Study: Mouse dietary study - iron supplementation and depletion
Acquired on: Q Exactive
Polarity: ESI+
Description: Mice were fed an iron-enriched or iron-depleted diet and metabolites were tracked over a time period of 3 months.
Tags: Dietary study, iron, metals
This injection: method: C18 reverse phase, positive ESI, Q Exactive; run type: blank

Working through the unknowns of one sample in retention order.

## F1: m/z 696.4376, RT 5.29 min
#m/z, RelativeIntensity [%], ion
87.0446, 19, C4H7O2+
89.0603, 100, C4H9O2+
131.0703, 5, C6H11O3+
133.0861, 65, C6H13O3+
175.0967, 3, 
177.1122, 17, C8H17O4+
221.1386, 3, 
679.4113, 5, C30H63O16+ (NH3 lost)
Annotation: Likely HO-PEG15-OH, OCCOCCOCCOCCOCCOCCOCCOCCOCCOCCOCCOCCOCCOCCOCCO (C30H62O16, [M+NH4]+). Likely class: Organooxygen compounds.
Possible structures for C30H62O16 [M+NH4]+ (probability): HO-PEG15-OH, OCCOCCOCCOCCOCCOCCOCCOCCOCCOCCOCCOCCOCCOCCOCCO, p=0.89; none of these, p=0.11

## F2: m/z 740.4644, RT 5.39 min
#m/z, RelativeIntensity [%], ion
87.0447, 21, C4H7O2+
89.0603, 100, C4H9O2+
131.0707, 5, C6H11O3+
133.0860, 62, C6H13O3+
175.0974, 4, 
177.1120, 13, C8H17O4+
307.1966, 4, 
307.2342, 9, 
723.4356, 4, 
Annotation: Likely HO-PEG16-OH, OCCOCCOCCOCCOCCOCCOCCOCCOCCOCCOCCOCCOCCOCCOCCOCCO (C32H66O17, [M+NH4]+). Likely class: Organooxygen compounds.
Possible structures for C32H66O17 [M+NH4]+ (probability): HO-PEG16-OH, OCCOCCOCCOCCOCCOCCOCCOCCOCCOCCOCCOCCOCCOCCOCCOCCO, p=0.82; none of these, p=0.18

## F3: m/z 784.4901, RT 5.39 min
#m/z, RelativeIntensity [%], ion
87.0447, 26, C4H7O2+
89.0603, 100, C4H9O2+
131.0706, 6, C6H11O3+
133.0861, 60, C6H13O3+
177.1125, 17, C8H17O4+
307.2612, 7, 
307.3038, 8, 
307.3336, 5, 
767.4600, 3, 
Annotation: Likely HO-PEG17-OH, OCCOCCOCCOCCOCCOCCOCCOCCOCCOCCOCCOCCOCCOCCOCCOCCOCCO (C34H70O18, [M+NH4]+).
Possible structures for C34H70O18 [M+NH4]+ (probability): HO-PEG17-OH, OCCOCCOCCOCCOCCOCCOCCOCCOCCOCCOCCOCCOCCOCCOCCOCCOCCO, p=0.86; none of these, p=0.14

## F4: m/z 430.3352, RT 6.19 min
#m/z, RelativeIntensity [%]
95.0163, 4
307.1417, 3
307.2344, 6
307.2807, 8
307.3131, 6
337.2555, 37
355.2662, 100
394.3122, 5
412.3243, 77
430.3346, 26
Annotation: Precursor loses H2O to 412.3243. Formula candidates: C24H48NO3S+ (68% of fragment height). Top candidate: [M+H]+ of C24H47NO3S. Under C24H48NO3S+: fragments: 412.3243 C24H46NO2S+, 355.2662 C21H39O2S+, 337.2555 C21H37OS+. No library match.

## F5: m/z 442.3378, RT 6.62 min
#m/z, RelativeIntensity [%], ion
99.0811, 5, C6H11O+
101.0966, 6, C6H13O+
115.0759, 11, C6H11O2+
117.0914, 100, C6H13O2+
175.1331, 40, C9H19O3+
233.1757, 20, C12H25O4+
251.1852, 8, C12H27O5+ (C9H21NO3 lost)
291.2157, 4, 
424.3084, 4, 
425.3110, 21, C21H45O8+ (NH3 lost)
Annotation: Likely PPG (7), CC(O)COC(C)COC(C)COC(C)COC(C)COC(C)COC(C)CO (C21H44O8, [M+NH4]+). Likely class: Organooxygen compounds.
Possible structures for C21H44O8 [M+NH4]+ (probability): PPG (7), CC(O)COC(C)COC(C)COC(C)COC(C)COC(C)COC(C)CO, p=0.76; CC(O)COCC(C)OCC(C)OCC(C)OCC(C)OCC(C)OCC(C)O, p=0.04; none of these, p=0.20

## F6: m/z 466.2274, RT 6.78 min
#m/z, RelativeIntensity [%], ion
87.0447, 73, C4H7O2+
105.0549, 13, C4H9O3+
155.0703, 100, C8H11O3+
173.0810, 37, C8H13O4+
191.0921, 14, C8H15O5+
241.1068, 12, C12H17O5+
259.1175, 40, C12H19O6+
277.1288, 20, C12H21O7+ (C8H15NO4 lost)
345.1540, 13, C16H25O8+ (C4H11NO3 lost)
363.1666, 7, C16H27O9+ (C4H9NO2 lost)
Annotation: Likely CC(O)CC(=O)OC(C)CC(=O)OC(C)CC(=O)OC(C)CC(=O)OC(C)CC(=O)O (C20H32O11, [M+NH4]+). Likely class: Carboxylic acids and derivatives.
Possible structures for C20H32O11 [M+NH4]+ (probability): CC(O)CC(=O)OC(C)CC(=O)OC(C)CC(=O)OC(C)CC(=O)OC(C)CC(=O)O, p=0.74; none of these, p=0.26

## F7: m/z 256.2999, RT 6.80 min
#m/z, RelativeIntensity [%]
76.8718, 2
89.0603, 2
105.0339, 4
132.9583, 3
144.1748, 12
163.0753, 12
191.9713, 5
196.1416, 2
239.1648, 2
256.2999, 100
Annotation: Tentative composition C17H38N+.

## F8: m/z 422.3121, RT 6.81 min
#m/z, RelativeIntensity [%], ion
81.0705, 9, C6H9+
95.0861, 12, C7H11+
113.0965, 10, C7H13O+
147.1169, 9, C11H15+
165.1278, 11, C11H17O+
277.2163, 100, C18H29O2+ (C3H15NO5 lost)
295.2268, 26, C18H31O3+ (C3H13NO4 lost)
351.2534, 11, C21H35O4+ (H9NO3 lost)
369.2639, 31, C21H37O5+ (2 H2O + NH3 lost)
387.2755, 29, C21H39O6+ (H2O + NH3 lost)
Annotation: A weak lead: MG 18:1;O3, C21H40O7, [M+NH4]+.

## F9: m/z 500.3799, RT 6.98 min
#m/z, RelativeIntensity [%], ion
76.8719, 7, 
76.8766, 11, 
76.8805, 10, 
99.0811, 7, C6H11O+
115.0756, 12, C6H11O2+
117.0913, 100, C6H13O2+
175.1327, 37, C9H19O3+
233.1751, 16, C12H25O4+
483.3517, 6, 
500.3770, 8, C24H54NO9+ precursor
Annotation: Likely PPG (8), CC(O)COC(C)COC(C)COC(C)COC(C)COC(C)COC(C)COC(C)CO (C24H50O9, [M+NH4]+). Likely class: Organooxygen compounds.
Possible structures for C24H50O9 [M+NH4]+ (probability): PPG (8), CC(O)COC(C)COC(C)COC(C)COC(C)COC(C)COC(C)COC(C)CO, p=0.74; OCCCOCCCOCCCOCCCOCCCOCCCOCCCOCCCO, p=0.05; CC(O)COC(C)COC(C)COC(C)COCC(C)OCC(C)OCC(C)OCC(C)O, p=0.04; none of these, p=0.17

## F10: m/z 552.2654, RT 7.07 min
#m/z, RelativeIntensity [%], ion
87.0447, 40, C4H7O2+
105.0551, 7, C4H9O3+
155.0703, 100, C8H11O3+
173.0810, 23, C8H13O4+
191.0914, 11, C8H15O5+
241.1072, 11, C12H17O5+
259.1177, 30, C12H19O6+
277.1284, 9, C12H21O7+
345.1545, 16, C16H25O8+
363.1653, 9, C16H27O9+ (C8H15NO4 lost)
Annotation: Likely CC(O)CC(=O)OC(C)CC(=O)OC(C)CC(=O)OC(C)CC(=O)OC(C)CC(=O)OC(C)CC(=O)O (C24H38O13, [M+NH4]+). Likely class: Carboxylic acids and derivatives.
Possible structures for C24H38O13 [M+NH4]+ (probability): CC(O)CC(=O)OC(C)CC(=O)OC(C)CC(=O)OC(C)CC(=O)OC(C)CC(=O)OC(C)CC(=O)O, p=0.76; none of these, p=0.24

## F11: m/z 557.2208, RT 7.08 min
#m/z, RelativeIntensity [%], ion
195.0630, 29, C8H12NaO4+
213.0735, 12, C8H14NaO5+
281.0997, 44, C12H18NaO6+
299.1102, 20, C12H20NaO7+
367.1369, 22, C16H24NaO8+ (C8H14O5 lost)
367.1816, 1, 
385.1472, 13, C16H26NaO9+ (C8H12O4 lost)
453.1729, 12, C20H30NaO10+ (C4H8O3 lost)
471.1835, 9, C20H32NaO11+ (C4H6O2 lost)
557.2208, 100, C24H38NaO13+ precursor
Annotation: Likely CC(O)CC(=O)OC(C)CC(=O)OC(C)CC(=O)OC(C)CC(=O)OC(C)CC(=O)OC(C)CC(=O)O (C24H38O13, [M+Na]+). Likely class: Carboxylic acids and derivatives.
Possible structures for C24H38O13 [M+Na]+ (probability): CC(O)CC(=O)OC(C)CC(=O)OC(C)CC(=O)OC(C)CC(=O)OC(C)CC(=O)OC(C)CC(=O)O, p=0.79; none of these, p=0.21

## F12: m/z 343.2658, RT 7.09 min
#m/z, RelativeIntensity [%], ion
77.0060, 19, C2H5OS+
81.0705, 10, C6H9+
83.0861, 8, C6H11+
95.0164, 51, C2H7O2S+
95.0861, 15, C7H11+
98.9847, 9, 
109.1016, 9, C8H13+
240.2322, 100, 
243.0994, 11, 
325.2558, 42, C20H37OS+ (H2O lost)
Annotation: Tentative composition C20H39O2S+. This scan alone may not settle the call.
Possible structures for C20H38O2S [M+H]+ (probability): CCCCCC=CCC=CCCCCCCCCS(=O)CCO (in silico), p=0.11; none of these, p=0.89

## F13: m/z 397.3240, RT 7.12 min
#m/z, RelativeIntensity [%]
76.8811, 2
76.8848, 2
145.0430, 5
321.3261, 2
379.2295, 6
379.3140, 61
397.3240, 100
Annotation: Precursor loses H2O to 379.3140. Formula candidates: C23H45N2OS+ (64% of fragment height); C24H46O2P+ (44% of fragment height). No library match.

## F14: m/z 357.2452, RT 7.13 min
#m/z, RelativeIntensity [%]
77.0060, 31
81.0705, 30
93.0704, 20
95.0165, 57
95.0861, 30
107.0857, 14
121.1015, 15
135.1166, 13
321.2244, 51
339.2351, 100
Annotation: Precursor loses H2O to 339.2351, 2 H2O to 321.2244. Formula candidates: C20H37O3S+ (100% of fragment height). Under C20H37O3S+: assigned ions: 339.2351 C20H35O2S+, 321.2244 C20H33OS+, 135.1166 C10H15+, 121.1015 C9H13+, 107.0857 C8H11+, 95.0861 C7H11+, 95.0165 C2H7O2S+, 93.0704 C7H9+, 81.0705 C6H9+, 77.0060 C2H5OS+. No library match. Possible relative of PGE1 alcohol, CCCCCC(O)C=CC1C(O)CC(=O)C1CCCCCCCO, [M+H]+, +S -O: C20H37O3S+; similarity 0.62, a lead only.

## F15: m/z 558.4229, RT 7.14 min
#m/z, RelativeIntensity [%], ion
76.8811, 7, 
115.0762, 14, C6H11O2+
117.0914, 100, C6H13O2+
175.1335, 47, C9H19O3+
175.1486, 8, C13H19+
228.1961, 18, C13H26NO2+
233.1761, 11, C12H25O4+
279.0939, 9, 
280.0982, 10, 
541.3998, 10, 
Annotation: [M+NH4]+ of C27H56O10; best candidate, uncertain: PPG (9), CC(O)COC(C)COC(C)COC(C)COC(C)COC(C)COC(C)COC(C)COC(C)CO. Likely class: Organooxygen compounds.
Possible structures for C27H56O10 [M+NH4]+ (probability): PPG (9), CC(O)COC(C)COC(C)COC(C)COC(C)COC(C)COC(C)COC(C)COC(C)CO, p=0.64; none of these, p=0.36

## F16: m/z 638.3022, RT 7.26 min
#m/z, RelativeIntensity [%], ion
87.0447, 29, C4H7O2+
155.0704, 100, C8H11O3+
173.0809, 16, C8H13O4+
191.0916, 6, C8H15O5+
241.1072, 12, C12H17O5+
259.1178, 26, C12H19O6+
277.1282, 6, C12H21O7+
345.1546, 16, C16H25O8+
363.1653, 6, C16H27O9+
431.1904, 5, C20H31O10+
Annotation: Likely CC(O)CC(=O)OC(C)CC(=O)OC(C)CC(=O)OC(C)CC(=O)OC(C)CC(=O)OC(C)CC(=O)OC(C)CC(=O)O (C28H44O15, [M+NH4]+).
Possible structures for C28H44O15 [M+NH4]+ (probability): CC(O)CC(=O)OC(C)CC(=O)OC(C)CC(=O)OC(C)CC(=O)OC(C)CC(=O)OC(C)CC(=O)OC(C)CC(=O)O, p=0.75; none of these, p=0.25

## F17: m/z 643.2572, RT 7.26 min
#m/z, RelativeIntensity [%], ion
195.0630, 28, C8H12NaO4+
213.0734, 12, C8H14NaO5+
281.0997, 46, C12H18NaO6+
299.1101, 14, C12H20NaO7+
367.1357, 28, C16H24NaO8+
385.1467, 12, C16H26NaO9+
453.1724, 11, C20H30NaO10+ (C8H14O5 lost)
471.1811, 7, 
539.2114, 8, 
643.2582, 100, C28H44NaO15+ precursor
Annotation: Likely CC(O)CC(=O)OC(C)CC(=O)OC(C)CC(=O)OC(C)CC(=O)OC(C)CC(=O)OC(C)CC(=O)OC(C)CC(=O)O (C28H44O15, [M+Na]+). Likely class: Carboxylic acids and derivatives.
Possible structures for C28H44O15 [M+Na]+ (probability): CC(O)CC(=O)OC(C)CC(=O)OC(C)CC(=O)OC(C)CC(=O)OC(C)CC(=O)OC(C)CC(=O)OC(C)CC(=O)O, p=0.80; none of these, p=0.20

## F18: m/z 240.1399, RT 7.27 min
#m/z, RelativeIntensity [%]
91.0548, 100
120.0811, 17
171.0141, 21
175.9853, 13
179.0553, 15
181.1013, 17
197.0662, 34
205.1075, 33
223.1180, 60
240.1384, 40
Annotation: By mass alone: 120.0811 C8H10N+, 91.0548 C7H7+. No formula scored well. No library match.

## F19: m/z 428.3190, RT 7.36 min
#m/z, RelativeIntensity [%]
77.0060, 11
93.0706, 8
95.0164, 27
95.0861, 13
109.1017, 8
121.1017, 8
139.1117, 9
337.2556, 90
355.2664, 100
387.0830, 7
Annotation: Precursor loses C3H9NO2 to 337.2556. Formula candidates: C24H46NO3S+ (90% of fragment height). Top candidate: [M+H]+ of C24H45NO3S. Under C24H46NO3S+: peaks explained: 355.2664 C21H39O2S+, 337.2556 C21H37OS+, 139.1117 C9H15O+, 121.1017 C9H13+, 109.1017 C8H13+, 95.0861 C7H11+, 95.0164 C2H7O2S+, 93.0706 C7H9+, 77.0060 C2H5OS+. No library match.

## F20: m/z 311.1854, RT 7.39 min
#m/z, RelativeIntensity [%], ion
111.0444, 4, 
153.0547, 9, C8H9O3+ (C9H18O2 lost)
181.0497, 5, C9H9O4+ (C8H18O lost)
191.1069, 4, C12H15O2+ (C5H12O3 lost)
209.1173, 100, C12H17O3+ (C5H10O2 lost)
237.1122, 86, C13H17O4+ (C4H10O lost)
255.1227, 18, C13H19O5+ (C4H8 lost)
293.1750, 8, C17H25O4+ (H2O lost)
311.1853, 8, C17H27O5+ precursor
Annotation: Tentative composition C17H27O5+.

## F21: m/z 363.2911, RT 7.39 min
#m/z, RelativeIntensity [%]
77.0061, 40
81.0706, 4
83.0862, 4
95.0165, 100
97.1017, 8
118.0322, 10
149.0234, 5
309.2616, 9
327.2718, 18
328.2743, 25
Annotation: Precursor loses 2 H2O to 327.2718. By mass alone: 97.1017 C7H13+. No formula scored well. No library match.

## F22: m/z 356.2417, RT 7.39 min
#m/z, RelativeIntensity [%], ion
123.0812, 13, C8H11O+
209.1175, 51, C12H17O3+ (C7H17NO2 lost)
237.1125, 100, 
255.1231, 48, C13H19O5+ (C6H15N lost)
293.1757, 20, C17H25O4+ (C2H9NO lost)
311.1857, 63, C17H27O5+ (C2H7N lost)
321.2074, 13, C19H29O4+ (H2O + NH3 lost)
338.2203, 13, 
338.2588, 19, 
338.3418, 41, 
Annotation: Ion C19H34NO5+, likely [M+NH4]+ of C19H30O5; structure open.

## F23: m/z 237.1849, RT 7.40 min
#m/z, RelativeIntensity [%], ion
95.0860, 29, C7H11+ (C8H14O2 lost)
109.1017, 35, C8H13+ (C7H12O2 lost)
121.1016, 34, C9H13+ (C6H12O2 lost)
137.0962, 35, C9H13O+ (C6H12O lost)
151.1121, 29, C10H15O+ (C5H10O lost)
177.1640, 34, C13H21+ (C2H4O2 lost)
179.1431, 41, C12H19O+ (C3H6O lost)
209.1173, 53, 
219.1744, 40, C15H23O+ (H2O lost)
237.1849, 100, C15H25O2+ precursor
Annotation: Ion C15H25O2+, likely [M+H]+ of C15H24O2; structure open.

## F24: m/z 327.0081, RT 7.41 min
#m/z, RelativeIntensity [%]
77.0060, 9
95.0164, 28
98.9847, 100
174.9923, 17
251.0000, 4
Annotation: The ion is C9H19Cl3O4P+.

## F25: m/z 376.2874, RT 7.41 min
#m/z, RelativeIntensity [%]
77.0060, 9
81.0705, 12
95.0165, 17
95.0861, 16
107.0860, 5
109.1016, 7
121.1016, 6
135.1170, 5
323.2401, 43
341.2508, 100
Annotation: Precursor loses H2O + NH3 to 341.2508. Formula candidates: C20H42NO3S+ (100% of fragment height). Top candidate: [M+H]+ of C20H41NO3S. Under C20H42NO3S+: peaks explained: 341.2508 C20H37O2S+, 323.2401 C20H35OS+, 135.1170 C10H15+, 121.1016 C9H13+, 109.1016 C8H13+, 107.0860 C8H11+, 95.0861 C7H11+, 95.0165 C2H7O2S+, 81.0705 C6H9+, 77.0060 C2H5OS+. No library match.

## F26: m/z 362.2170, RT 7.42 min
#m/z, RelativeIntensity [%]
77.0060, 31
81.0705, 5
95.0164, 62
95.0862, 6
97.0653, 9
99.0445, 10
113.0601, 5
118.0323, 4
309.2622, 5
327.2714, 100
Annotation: Tentative composition C17H32NO7+. The call may need more than this one scan. Much of the strong signal is not assigned to this ion.

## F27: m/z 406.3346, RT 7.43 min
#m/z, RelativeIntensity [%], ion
77.0061, 11, C2H5OS+
81.0705, 18, C6H9+
95.0164, 37, C2H7O2S+
95.0861, 20, C7H11+
109.1016, 12, C8H13+
223.0650, 20, 
225.0429, 11, 
299.0594, 11, 
325.2561, 100, C20H37OS+ (C2H11NO2 lost)
343.2666, 59, C20H39O2S+ (C2H9NO lost)
Annotation: Tentative composition C22H48NO3S+.

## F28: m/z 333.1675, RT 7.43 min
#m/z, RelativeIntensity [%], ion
81.0706, 4, C6H9+
91.0548, 7, C7H7+
95.0861, 6, C7H11+
98.9846, 33, 
123.1170, 4, C9H15+
176.9895, 6, 
241.2725, 5, 
280.2362, 10, 
298.2756, 4, 
333.1676, 100, C17H26NaO5+ precursor
Annotation: Tentative composition C17H26NaO5+.

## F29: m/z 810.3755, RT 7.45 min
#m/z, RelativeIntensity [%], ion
87.0446, 14, C4H7O2+
155.0703, 100, C8H11O3+
173.0810, 11, C8H13O4+
191.0918, 3, 
241.1068, 14, C12H17O5+
259.1173, 18, C12H19O6+
277.1282, 4, C12H21O7+
327.1440, 4, 
345.1542, 14, C16H25O8+
431.1910, 6, C20H31O10+
Annotation: Likely CC(O)CC(=O)OC(C)CC(=O)OC(C)CC(=O)OC(C)CC(=O)OC(C)CC(=O)OC(C)CC(=O)OC(C)CC(=O)OC(C)CC(=O)OC(C)CC(=O)O (C36H56O19, [M+NH4]+). Likely class: Carboxylic acids and derivatives.
Possible structures for C36H56O19 [M+NH4]+ (probability): CC(O)CC(=O)OC(C)CC(=O)OC(C)CC(=O)OC(C)CC(=O)OC(C)CC(=O)OC(C)CC(=O)OC(C)CC(=O)OC(C)CC(=O)OC(C)CC(=O)O, p=0.75; none of these, p=0.25

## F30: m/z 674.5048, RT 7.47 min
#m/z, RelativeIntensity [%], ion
76.8777, 4, 
76.8813, 5, 
87.0450, 4, C4H7O2+
99.0809, 6, C6H11O+
101.0966, 5, C6H13O+
115.0755, 13, C6H11O2+
117.0913, 100, C6H13O2+
175.1330, 44, C9H19O3+
233.1751, 14, C12H25O4+
291.2162, 5, C15H31O5+
Annotation: Likely PPG (11), CC(O)COC(C)COC(C)COC(C)COC(C)COC(C)COC(C)COC(C)COC(C)COC(C)COC(C)CO (C33H68O12, [M+NH4]+). Likely class: Organooxygen compounds.
Possible structures for C33H68O12 [M+NH4]+ (probability): PPG (11), CC(O)COC(C)COC(C)COC(C)COC(C)COC(C)COC(C)COC(C)COC(C)COC(C)COC(C)CO, p=0.71; none of these, p=0.29
